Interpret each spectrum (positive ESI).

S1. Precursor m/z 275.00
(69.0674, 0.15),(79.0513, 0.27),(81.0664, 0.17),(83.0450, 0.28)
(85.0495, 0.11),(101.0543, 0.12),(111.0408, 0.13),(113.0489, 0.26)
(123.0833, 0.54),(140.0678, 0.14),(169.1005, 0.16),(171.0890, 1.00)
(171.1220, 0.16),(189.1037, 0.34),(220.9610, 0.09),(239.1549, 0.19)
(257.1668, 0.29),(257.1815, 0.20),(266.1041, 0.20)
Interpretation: Likely inorganic or metal-containing ion. This scan alone may not settle the call. Estimated probability 0.78. It comes off at 9.0 min.

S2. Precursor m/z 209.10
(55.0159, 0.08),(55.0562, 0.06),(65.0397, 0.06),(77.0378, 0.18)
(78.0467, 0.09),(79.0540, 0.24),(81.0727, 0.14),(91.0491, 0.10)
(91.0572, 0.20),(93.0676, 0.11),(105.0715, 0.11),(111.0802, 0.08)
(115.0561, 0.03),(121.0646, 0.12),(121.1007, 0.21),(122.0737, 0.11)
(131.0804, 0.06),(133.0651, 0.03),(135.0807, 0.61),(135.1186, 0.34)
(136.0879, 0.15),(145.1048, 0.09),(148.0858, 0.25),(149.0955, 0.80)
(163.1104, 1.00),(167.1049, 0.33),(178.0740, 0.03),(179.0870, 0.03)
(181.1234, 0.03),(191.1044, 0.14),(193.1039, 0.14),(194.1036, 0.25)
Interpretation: Likely inorganic or metal-containing ion. This scan alone may not settle the call. Estimated probability 0.78. It comes off at 9.0 min.

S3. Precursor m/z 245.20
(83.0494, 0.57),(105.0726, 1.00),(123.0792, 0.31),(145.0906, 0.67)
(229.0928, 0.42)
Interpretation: Likely inorganic or metal-containing ion. This scan alone may not settle the call. Estimated probability 0.78. It comes off at 9.0 min.

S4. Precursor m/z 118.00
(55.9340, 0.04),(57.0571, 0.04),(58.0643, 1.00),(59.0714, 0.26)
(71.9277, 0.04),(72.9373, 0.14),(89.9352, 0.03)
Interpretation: Likely inorganic or metal-containing ion. This scan alone may not settle the call. Estimated probability 0.78. It comes off at 9.0 min.

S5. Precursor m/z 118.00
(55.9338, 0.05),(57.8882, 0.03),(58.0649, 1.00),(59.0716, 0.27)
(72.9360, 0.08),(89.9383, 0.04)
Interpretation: Likely inorganic or metal-containing ion. This scan alone may not settle the call. Estimated probability 0.78. It comes off at 9.0 min.

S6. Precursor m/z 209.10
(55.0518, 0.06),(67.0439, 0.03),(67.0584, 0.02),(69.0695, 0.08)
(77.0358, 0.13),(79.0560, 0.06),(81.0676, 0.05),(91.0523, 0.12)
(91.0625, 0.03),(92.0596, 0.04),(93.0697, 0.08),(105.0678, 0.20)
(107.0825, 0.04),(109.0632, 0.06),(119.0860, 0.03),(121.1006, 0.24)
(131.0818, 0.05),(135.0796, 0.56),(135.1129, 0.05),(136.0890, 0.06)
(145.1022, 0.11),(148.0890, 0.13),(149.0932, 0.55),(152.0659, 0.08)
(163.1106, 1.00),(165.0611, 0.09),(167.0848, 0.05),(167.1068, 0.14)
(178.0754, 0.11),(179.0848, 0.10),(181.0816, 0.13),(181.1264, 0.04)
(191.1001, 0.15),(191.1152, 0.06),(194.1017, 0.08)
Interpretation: Likely inorganic or metal-containing ion. This scan alone may not settle the call. Estimated probability 0.78. It comes off at 9.0 min.

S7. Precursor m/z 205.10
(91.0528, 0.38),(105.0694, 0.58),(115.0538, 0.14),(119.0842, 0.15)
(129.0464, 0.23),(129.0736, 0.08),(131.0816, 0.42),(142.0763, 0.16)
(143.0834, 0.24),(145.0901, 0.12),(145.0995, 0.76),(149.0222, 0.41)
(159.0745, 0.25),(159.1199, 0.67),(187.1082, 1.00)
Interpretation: Low-mass fragments fit 131.0816 C5H11N2O2+, 115.0538 C9H7+. No confident formula. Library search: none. It comes off at 9.0 min.

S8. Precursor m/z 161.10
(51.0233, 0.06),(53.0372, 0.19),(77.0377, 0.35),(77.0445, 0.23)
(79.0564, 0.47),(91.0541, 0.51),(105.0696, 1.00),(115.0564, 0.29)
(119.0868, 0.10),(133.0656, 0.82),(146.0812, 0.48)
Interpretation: Likely inorganic or metal-containing ion. This scan alone may not settle the call. Estimated probability 0.78. It comes off at 9.0 min.

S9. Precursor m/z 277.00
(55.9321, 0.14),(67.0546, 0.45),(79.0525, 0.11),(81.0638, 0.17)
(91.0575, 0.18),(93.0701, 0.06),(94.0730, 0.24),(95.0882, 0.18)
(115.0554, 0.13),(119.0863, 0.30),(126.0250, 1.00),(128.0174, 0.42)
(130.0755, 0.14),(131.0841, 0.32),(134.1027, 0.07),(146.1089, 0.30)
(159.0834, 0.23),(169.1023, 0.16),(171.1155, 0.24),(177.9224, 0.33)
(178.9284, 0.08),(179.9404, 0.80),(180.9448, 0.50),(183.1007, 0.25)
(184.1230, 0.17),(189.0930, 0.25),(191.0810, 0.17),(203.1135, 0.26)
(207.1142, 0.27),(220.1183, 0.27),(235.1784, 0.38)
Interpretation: Likely inorganic or metal-containing ion. This scan alone may not settle the call. Estimated probability 0.78. It comes off at 9.0 min.

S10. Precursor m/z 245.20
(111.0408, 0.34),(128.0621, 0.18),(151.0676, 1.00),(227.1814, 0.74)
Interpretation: Likely inorganic or metal-containing ion. This scan alone may not settle the call. Estimated probability 0.78. It comes off at 9.0 min.

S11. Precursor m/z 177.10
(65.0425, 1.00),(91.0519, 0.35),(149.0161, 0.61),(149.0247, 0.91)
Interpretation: Likely inorganic or metal-containing ion. This scan alone may not settle the call. Estimated probability 0.78. It comes off at 9.0 min.

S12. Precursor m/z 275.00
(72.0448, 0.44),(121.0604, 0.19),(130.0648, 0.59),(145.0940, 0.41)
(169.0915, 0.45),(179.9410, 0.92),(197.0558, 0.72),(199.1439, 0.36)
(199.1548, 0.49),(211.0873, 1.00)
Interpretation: Likely inorganic or metal-containing ion. This scan alone may not settle the call. Estimated probability 0.78. It comes off at 9.0 min.

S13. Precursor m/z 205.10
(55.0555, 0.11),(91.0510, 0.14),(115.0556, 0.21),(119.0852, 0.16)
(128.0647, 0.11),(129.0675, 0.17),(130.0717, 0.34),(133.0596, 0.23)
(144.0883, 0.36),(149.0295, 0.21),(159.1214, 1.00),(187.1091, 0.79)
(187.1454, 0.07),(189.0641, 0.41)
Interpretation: No confident formula. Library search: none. It comes off at 9.0 min.

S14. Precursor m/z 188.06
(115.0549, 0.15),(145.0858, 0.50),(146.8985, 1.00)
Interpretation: Likely inorganic or metal-containing ion. This scan alone may not settle the call. Estimated probability 0.78. It comes off at 9.0 min.

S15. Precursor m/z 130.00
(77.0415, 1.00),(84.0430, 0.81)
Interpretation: Likely inorganic or metal-containing ion. This scan alone may not settle the call. Estimated probability 0.78. It comes off at 9.0 min.

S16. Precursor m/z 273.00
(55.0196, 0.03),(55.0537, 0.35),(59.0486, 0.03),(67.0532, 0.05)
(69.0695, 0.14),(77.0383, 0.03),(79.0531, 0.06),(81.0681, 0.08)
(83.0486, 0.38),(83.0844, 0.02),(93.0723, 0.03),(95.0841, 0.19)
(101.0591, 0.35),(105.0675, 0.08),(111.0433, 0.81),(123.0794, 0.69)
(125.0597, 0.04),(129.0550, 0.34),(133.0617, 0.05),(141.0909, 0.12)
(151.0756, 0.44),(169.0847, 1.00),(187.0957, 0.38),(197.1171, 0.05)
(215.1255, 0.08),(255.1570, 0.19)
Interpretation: Likely inorganic or metal-containing ion. This scan alone may not settle the call. Estimated probability 0.78. It comes off at 9.0 min.

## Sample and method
Organism: Mus musculus
MS platform: ABI Sciex 5600 TripleTOF
This injection: material: serum; genotype: Ahr heterozygous (Ahr+/-); treatment: none (chow diet); chromatography: Reversed phase; ACQUITY UPLC BEH C18 (100 x 2.1mm,1.7um)
Data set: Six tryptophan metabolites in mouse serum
